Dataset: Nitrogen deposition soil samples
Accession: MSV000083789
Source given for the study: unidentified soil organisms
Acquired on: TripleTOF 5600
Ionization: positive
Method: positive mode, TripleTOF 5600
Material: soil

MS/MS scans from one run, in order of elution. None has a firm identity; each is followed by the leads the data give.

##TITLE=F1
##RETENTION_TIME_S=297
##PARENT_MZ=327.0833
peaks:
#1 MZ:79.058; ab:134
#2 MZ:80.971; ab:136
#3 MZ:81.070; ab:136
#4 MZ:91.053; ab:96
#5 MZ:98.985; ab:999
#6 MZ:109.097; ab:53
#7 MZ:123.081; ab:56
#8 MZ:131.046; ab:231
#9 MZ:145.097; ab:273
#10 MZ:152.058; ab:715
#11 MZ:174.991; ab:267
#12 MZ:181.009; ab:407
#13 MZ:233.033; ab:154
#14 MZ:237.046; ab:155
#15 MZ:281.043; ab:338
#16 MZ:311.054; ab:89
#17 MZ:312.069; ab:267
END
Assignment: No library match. No formula scored well. Mass differences fit C2H6O to 281.043. Small ions: 81.070 C6H9+.

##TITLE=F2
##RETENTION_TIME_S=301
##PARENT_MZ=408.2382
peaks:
#1 MZ:80.052; ab:81
#2 MZ:107.049; ab:999; assignment:C7H7O+
#3 MZ:133.069; ab:42
#4 MZ:149.021; ab:29
#5 MZ:181.084; ab:730; assignment:C10H13O3+
#6 MZ:349.157; ab:101
END
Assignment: Best ion formula, uncertain: C22H34NO6+. Confidence 0.85.

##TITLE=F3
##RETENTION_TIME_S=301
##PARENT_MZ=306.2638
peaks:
#1 MZ:45.037; ab:10
#2 MZ:46.066; ab:34; assignment:C2H8N+
#3 MZ:72.083; ab:20
#4 MZ:73.027; ab:13
#5 MZ:74.063; ab:13
#6 MZ:84.964; ab:14
#7 MZ:86.060; ab:11
#8 MZ:88.077; ab:159; assignment:C4H10NO+
#9 MZ:89.057; ab:7
#10 MZ:104.068; ab:8
#11 MZ:104.076; ab:12
#12 MZ:105.070; ab:24; assignment:C8H9+
#13 MZ:111.115; ab:8
#14 MZ:132.099; ab:97
#15 MZ:214.217; ab:348; assignment:C13H28NO+
#16 MZ:258.237; ab:117
#17 MZ:258.253; ab:111
#18 MZ:306.262; ab:999; assignment:precursor
END
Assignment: Best ion formula, uncertain: C16H36NO4+. Confidence 0.89.
Ranked candidates for C16H35NO4 [M+H]+: 3-[decyl(2,3-dihydroxypropyl)amino]propane-1,2-diol, CCCCCCCCCCN(CC(O)CO)CC(O)CO, p=0.09 | CCCCCCCCCC[N+]([O-])(CCO)CCOCCO (in silico), p=0.06 | not listed, p=0.85

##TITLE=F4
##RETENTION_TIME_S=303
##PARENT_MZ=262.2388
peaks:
#1 MZ:43.059; ab:32
#2 MZ:44.054; ab:15
#3 MZ:45.039; ab:20
#4 MZ:56.052; ab:58
#5 MZ:57.073; ab:52
#6 MZ:72.939; ab:17
#7 MZ:74.062; ab:67
#8 MZ:84.962; ab:15
#9 MZ:85.103; ab:21
#10 MZ:88.076; ab:365; assignment:C4H10NO+
#11 MZ:114.969; ab:13
#12 MZ:118.085; ab:54; assignment:C5H12NO2+
#13 MZ:122.080; ab:48; assignment:C4H12NO3+
#14 MZ:130.981; ab:24
#15 MZ:200.199; ab:15
#16 MZ:214.216; ab:834; assignment:C13H28NO+
#17 MZ:244.225; ab:56; assignment:C14H30NO2+
#18 MZ:262.238; ab:999; assignment:precursor
END
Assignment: Tentatively N,N-bis(2-hydroxyethyl)decan-1-amine oxide, CCCCCCCCCC[N+]([O-])(CCO)CCO or a related isomer (C14H31NO3, [M+H]+). Confidence 0.63.
Ranked candidates for C14H31NO3 [M+H]+: N,N-bis(2-hydroxyethyl)decan-1-amine oxide, CCCCCCCCCC[N+]([O-])(CCO)CCO, p=0.63 | not listed, p=0.37

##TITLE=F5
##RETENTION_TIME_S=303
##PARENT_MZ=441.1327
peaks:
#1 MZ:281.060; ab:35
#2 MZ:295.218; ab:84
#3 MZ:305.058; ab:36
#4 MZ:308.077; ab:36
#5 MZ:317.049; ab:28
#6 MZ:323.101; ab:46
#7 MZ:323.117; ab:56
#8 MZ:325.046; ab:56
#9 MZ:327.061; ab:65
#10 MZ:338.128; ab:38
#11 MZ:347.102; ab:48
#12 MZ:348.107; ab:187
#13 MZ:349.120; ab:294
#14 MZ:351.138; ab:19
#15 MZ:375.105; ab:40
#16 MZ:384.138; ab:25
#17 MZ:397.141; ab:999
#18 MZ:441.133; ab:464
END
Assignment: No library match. Candidate ion formulas, none certain: C19H25N2O8S+, score 0.11. Mass differences fit CO2 to 397.141.

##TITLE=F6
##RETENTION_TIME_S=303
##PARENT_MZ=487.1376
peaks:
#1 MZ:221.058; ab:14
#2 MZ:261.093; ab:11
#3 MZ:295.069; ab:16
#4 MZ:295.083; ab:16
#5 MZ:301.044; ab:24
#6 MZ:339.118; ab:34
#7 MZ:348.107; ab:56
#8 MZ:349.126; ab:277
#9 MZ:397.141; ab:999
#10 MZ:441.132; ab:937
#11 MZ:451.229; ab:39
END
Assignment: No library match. Candidate ion formulas, none certain: C20H27N2O10S+, score 0.24; C23H23N2O10+, score 0.09. Mass differences fit CH2O2 to 441.132.

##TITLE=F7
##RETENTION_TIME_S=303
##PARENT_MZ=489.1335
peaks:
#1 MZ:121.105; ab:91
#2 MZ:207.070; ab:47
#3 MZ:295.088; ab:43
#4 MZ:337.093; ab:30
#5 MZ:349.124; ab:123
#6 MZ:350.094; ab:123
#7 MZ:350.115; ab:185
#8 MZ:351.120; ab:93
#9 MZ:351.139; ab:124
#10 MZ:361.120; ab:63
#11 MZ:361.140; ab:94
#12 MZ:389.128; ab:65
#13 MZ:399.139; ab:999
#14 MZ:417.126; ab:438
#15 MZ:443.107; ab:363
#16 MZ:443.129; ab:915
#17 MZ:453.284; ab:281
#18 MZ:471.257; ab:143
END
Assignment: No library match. Candidate ion formulas, none certain: C19H25N2O13+, score 0.26; C23H25N2O8S+, score 0.12. Mass differences fit CH2O2 to 443.129.

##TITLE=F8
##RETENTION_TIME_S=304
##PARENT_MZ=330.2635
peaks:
#1 MZ:67.058; ab:329
#2 MZ:69.073; ab:119
#3 MZ:79.055; ab:229; assignment:C6H7+
#4 MZ:81.070; ab:334; assignment:C6H9+
#5 MZ:86.062; ab:106
#6 MZ:91.055; ab:164; assignment:C7H7+
#7 MZ:93.071; ab:152; assignment:C7H9+
#8 MZ:95.085; ab:404; assignment:C7H11+
#9 MZ:97.064; ab:113; assignment:C6H9O+
#10 MZ:105.070; ab:205; assignment:C8H9+
#11 MZ:107.088; ab:237
#12 MZ:119.084; ab:281; assignment:C9H11+
#13 MZ:121.100; ab:95; assignment:C9H13+
#14 MZ:135.119; ab:381
#15 MZ:179.141; ab:115
#16 MZ:277.217; ab:999; assignment:C18H29O2+
#17 MZ:294.246; ab:836
#18 MZ:330.263; ab:104; assignment:precursor
END
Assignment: Best ion formula, uncertain: C18H36NO4+. Confidence 0.87.

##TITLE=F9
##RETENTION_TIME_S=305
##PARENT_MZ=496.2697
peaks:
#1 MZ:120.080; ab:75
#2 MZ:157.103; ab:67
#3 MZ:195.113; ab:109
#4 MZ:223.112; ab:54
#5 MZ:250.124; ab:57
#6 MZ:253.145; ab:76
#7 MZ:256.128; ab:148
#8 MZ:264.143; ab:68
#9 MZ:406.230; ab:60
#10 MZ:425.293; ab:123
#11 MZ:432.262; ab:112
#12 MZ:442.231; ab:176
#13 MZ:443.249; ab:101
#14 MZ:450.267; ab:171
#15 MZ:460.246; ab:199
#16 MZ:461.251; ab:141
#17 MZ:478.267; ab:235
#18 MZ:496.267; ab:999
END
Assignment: Best ion formula, uncertain: C29H38NO6+.

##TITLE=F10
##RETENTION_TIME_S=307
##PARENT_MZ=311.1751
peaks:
#1 MZ:41.045; ab:70
#2 MZ:45.038; ab:73
#3 MZ:55.054; ab:122; assignment:C4H7+
#4 MZ:57.034; ab:41; assignment:C3H5O+
#5 MZ:67.053; ab:135
#6 MZ:77.041; ab:48
#7 MZ:83.050; ab:150; assignment:C5H7O+
#8 MZ:86.062; ab:406
#9 MZ:94.079; ab:53
#10 MZ:95.088; ab:267
#11 MZ:105.070; ab:477; assignment:C8H9+
#12 MZ:130.065; ab:999; assignment:C9H8N+
#13 MZ:148.079; ab:733
#14 MZ:218.117; ab:81; assignment:C13H16NO2+
END
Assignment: C19H23N2O2+; most likely C19H22N2O2 as [M+H]+. No structure assigned. Confidence 0.77.

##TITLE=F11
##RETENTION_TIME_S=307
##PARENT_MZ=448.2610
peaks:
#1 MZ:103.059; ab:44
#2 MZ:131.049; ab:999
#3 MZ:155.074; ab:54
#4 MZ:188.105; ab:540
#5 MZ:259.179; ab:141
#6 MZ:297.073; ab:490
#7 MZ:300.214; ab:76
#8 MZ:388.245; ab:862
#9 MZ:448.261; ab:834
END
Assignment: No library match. Candidate ion formulas, none certain: C25H39NO4P+, score 0.28.

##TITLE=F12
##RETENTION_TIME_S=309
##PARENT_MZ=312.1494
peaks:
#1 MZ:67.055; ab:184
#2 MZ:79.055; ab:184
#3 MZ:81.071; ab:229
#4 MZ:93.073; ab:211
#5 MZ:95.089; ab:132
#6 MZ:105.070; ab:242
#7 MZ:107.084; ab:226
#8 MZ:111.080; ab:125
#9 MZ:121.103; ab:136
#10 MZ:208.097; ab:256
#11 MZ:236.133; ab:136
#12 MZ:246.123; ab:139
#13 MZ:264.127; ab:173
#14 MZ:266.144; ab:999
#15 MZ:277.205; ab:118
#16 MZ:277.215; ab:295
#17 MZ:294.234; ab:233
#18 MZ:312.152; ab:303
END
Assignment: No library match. No formula scored well. Mass differences fit CH2O2 to 266.144. Small ions: 105.070 C8H9+, 81.071 C6H9+, 79.055 C6H7+, 67.055 C5H7+.

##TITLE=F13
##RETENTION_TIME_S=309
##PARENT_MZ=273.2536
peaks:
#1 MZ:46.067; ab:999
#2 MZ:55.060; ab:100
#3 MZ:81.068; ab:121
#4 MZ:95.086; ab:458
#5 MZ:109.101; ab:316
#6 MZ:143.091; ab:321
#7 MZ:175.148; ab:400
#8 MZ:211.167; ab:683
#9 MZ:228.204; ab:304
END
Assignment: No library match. No formula scored well. Small ions: 109.101 C8H13+, 95.086 C7H11+.

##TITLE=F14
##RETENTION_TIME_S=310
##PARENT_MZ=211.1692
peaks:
#1 MZ:41.040; ab:41; assignment:C3H5+
#2 MZ:55.055; ab:619; assignment:C4H7+
#3 MZ:67.055; ab:761; assignment:C5H7+
#4 MZ:69.073; ab:559
#5 MZ:77.041; ab:281
#6 MZ:79.054; ab:485; assignment:C6H7+
#7 MZ:81.070; ab:520; assignment:C6H9+
#8 MZ:83.086; ab:468; assignment:C6H11+
#9 MZ:91.053; ab:796; assignment:C7H7+
#10 MZ:93.073; ab:866
#11 MZ:95.085; ab:999; assignment:C7H11+
#12 MZ:109.066; ab:201; assignment:C7H9O+
#13 MZ:109.112; ab:201
#14 MZ:119.085; ab:630
#15 MZ:133.104; ab:518
#16 MZ:175.140; ab:594
END
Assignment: C13H23O2+; most likely C13H22O2 as [M+H]+. No structure assigned. Confidence 0.73.

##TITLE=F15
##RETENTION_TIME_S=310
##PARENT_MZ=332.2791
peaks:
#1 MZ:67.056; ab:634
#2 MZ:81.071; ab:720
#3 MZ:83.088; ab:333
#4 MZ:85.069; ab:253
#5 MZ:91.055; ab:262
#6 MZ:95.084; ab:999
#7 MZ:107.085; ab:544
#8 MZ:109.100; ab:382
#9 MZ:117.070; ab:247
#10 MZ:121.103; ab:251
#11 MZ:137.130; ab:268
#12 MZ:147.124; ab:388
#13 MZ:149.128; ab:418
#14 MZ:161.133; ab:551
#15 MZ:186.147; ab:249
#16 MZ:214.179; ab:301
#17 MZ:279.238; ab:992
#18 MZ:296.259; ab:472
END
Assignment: Best ion formula, uncertain: C18H38NO4+.

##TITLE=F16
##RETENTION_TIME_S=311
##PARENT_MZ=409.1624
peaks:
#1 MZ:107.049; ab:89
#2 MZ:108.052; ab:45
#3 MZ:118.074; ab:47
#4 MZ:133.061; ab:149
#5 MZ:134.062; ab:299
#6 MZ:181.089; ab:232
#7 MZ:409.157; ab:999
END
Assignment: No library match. Candidate ion formulas, none certain: C16H29N2O8S+, score 0.09.

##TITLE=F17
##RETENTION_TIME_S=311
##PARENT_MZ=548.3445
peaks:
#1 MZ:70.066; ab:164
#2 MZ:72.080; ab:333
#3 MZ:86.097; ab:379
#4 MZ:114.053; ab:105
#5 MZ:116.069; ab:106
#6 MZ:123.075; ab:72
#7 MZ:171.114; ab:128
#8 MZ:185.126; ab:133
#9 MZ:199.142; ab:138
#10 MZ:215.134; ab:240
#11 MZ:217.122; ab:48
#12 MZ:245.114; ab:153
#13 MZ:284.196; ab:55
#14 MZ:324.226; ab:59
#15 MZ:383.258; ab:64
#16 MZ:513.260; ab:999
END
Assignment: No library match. No formula scored well. Small ions: 116.069 C5H10NO2+, 86.097 C5H12N+, 72.080 C4H10N+, 70.066 C4H8N+. Often a marker: 86.097 (leucine or isoleucine immonium), 70.066 (proline immonium); isomers are possible.

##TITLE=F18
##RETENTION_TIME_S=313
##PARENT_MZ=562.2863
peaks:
#1 MZ:83.050; ab:28
#2 MZ:101.059; ab:13
#3 MZ:111.044; ab:52; assignment:C6H7O2+
#4 MZ:129.053; ab:23
#5 MZ:137.060; ab:10
#6 MZ:155.070; ab:114; assignment:C8H11O3+
#7 MZ:155.092; ab:28
#8 MZ:173.080; ab:330; assignment:C8H13O4+
#9 MZ:183.102; ab:18
#10 MZ:201.109; ab:41
#11 MZ:227.135; ab:40
#12 MZ:335.232; ab:24
#13 MZ:345.160; ab:132
#14 MZ:345.181; ab:25
#15 MZ:373.180; ab:26
#16 MZ:527.283; ab:20
#17 MZ:545.263; ab:999; assignment:C26H41O12+
#18 MZ:545.381; ab:42
END
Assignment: Best ion formula, uncertain: C26H44NO12+. Confidence 0.68.

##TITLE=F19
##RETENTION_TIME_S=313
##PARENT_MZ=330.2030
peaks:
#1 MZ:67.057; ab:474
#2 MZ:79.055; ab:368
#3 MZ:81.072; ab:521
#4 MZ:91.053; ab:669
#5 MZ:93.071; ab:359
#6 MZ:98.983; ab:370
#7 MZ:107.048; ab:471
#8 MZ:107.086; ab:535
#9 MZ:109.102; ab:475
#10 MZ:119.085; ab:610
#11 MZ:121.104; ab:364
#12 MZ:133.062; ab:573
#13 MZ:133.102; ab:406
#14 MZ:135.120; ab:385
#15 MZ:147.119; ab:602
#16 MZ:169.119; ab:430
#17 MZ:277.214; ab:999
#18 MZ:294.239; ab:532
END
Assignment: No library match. No formula scored well. Small ions: 133.102 C10H13+, 109.102 C8H13+, 107.086 C8H11+, 93.071 C7H9+, 79.055 C6H7+.

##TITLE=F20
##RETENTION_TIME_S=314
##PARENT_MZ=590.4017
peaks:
#1 MZ:86.097; ab:30; assignment:C5H12N+
#2 MZ:110.076; ab:26
#3 MZ:199.179; ab:33
#4 MZ:223.151; ab:85; assignment:C6H19N6O3+
#5 MZ:227.175; ab:27; assignment:C12H23N2O2+
#6 MZ:234.125; ab:38; assignment:C12H16N3O2+
#7 MZ:251.153; ab:74; assignment:C17H19N2+
#8 MZ:291.213; ab:43
#9 MZ:291.224; ab:30
#10 MZ:340.263; ab:26; assignment:C23H34NO+
#11 MZ:346.218; ab:30; assignment:C13H28N7O4+
#12 MZ:364.222; ab:51; assignment:C19H30N3O4+
#13 MZ:364.237; ab:54; assignment:C18H30N5O3+
#14 MZ:392.226; ab:60; assignment:C19H30N5O4+
#15 MZ:477.310; ab:144; assignment:C25H41N4O5+
#16 MZ:545.354; ab:33
#17 MZ:562.405; ab:123; assignment:C29H52N7O4+
#18 MZ:590.399; ab:999; assignment:precursor
END
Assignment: C30H52N7O5+; most likely C30H51N7O5 as [M+H]+. No structure assigned. Confidence 0.74.

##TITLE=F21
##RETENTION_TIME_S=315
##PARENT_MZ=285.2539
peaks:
#1 MZ:46.069; ab:999
#2 MZ:55.058; ab:41
#3 MZ:81.067; ab:222
#4 MZ:93.070; ab:344; assignment:C7H9+
#5 MZ:95.085; ab:535; assignment:C7H11+
#6 MZ:97.100; ab:108; assignment:C7H13+
#7 MZ:105.069; ab:112; assignment:C8H9+
#8 MZ:107.080; ab:57; assignment:C3H11N2O2+
#9 MZ:109.101; ab:229; assignment:C8H13+
#10 MZ:121.101; ab:543; assignment:C9H13+
#11 MZ:135.115; ab:64
#12 MZ:171.083; ab:287
#13 MZ:187.145; ab:750; assignment:C9H19N2O2+
#14 MZ:223.168; ab:574
#15 MZ:225.186; ab:82; assignment:C14H25O2+
#16 MZ:240.197; ab:765; assignment:C14H26NO2+
END
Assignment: Best ion formula, uncertain: C16H33N2O2+. Confidence 0.51.

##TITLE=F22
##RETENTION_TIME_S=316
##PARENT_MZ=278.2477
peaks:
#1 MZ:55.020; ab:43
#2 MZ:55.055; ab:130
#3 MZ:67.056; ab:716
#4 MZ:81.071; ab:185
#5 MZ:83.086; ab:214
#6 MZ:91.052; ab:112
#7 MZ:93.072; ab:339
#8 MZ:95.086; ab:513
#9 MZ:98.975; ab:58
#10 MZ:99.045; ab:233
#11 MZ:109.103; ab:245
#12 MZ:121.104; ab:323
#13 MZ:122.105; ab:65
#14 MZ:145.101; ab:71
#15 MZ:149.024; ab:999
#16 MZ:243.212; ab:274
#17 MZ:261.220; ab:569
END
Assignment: The ion is C18H32NO+. Much of the strong signal is not assigned to this ion.

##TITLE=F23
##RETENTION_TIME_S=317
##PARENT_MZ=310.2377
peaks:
#1 MZ:79.056; ab:235; assignment:C6H7+
#2 MZ:91.056; ab:289; assignment:C7H7+
#3 MZ:95.051; ab:551; assignment:C6H7O+
#4 MZ:95.087; ab:367; assignment:C7H11+
#5 MZ:105.070; ab:386; assignment:C8H9+
#6 MZ:107.085; ab:312; assignment:C8H11+
#7 MZ:109.064; ab:838; assignment:C7H9O+
#8 MZ:119.087; ab:219; assignment:C9H11+
#9 MZ:133.098; ab:231
#10 MZ:145.100; ab:243; assignment:C11H13+
#11 MZ:149.096; ab:339; assignment:C10H13O+
#12 MZ:173.132; ab:264
#13 MZ:219.173; ab:261; assignment:C15H23O+
#14 MZ:233.198; ab:270
#15 MZ:275.199; ab:999; assignment:C18H27O2+
#16 MZ:292.241; ab:237
#17 MZ:293.203; ab:344
#18 MZ:293.216; ab:324
END
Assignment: Best ion formula, uncertain: C18H32NO3+. A better scan would help confirm this. Confidence 0.86.

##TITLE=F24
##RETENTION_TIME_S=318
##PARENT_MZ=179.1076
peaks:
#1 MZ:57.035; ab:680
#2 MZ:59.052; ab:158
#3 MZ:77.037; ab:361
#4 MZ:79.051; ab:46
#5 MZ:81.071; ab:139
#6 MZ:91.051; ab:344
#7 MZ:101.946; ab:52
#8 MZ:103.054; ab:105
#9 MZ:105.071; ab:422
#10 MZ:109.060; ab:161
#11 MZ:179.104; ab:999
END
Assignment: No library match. Candidate ion formulas, none certain: C11H15O2+, score 0.44. Small ions: 105.071 C8H9+, 81.071 C6H9+, 57.035 C3H5O+.

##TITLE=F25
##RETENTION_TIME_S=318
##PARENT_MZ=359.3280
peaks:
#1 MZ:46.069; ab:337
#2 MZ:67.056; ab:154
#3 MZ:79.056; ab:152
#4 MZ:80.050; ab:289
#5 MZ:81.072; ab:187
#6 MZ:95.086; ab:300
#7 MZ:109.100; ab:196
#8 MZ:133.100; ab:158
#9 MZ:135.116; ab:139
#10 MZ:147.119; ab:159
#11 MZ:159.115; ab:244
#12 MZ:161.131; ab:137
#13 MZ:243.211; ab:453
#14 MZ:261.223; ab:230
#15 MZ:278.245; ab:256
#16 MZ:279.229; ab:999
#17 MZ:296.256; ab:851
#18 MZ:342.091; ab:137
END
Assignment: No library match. No formula scored well. Small ions: 95.086 C7H11+, 80.050 C5H6N+.
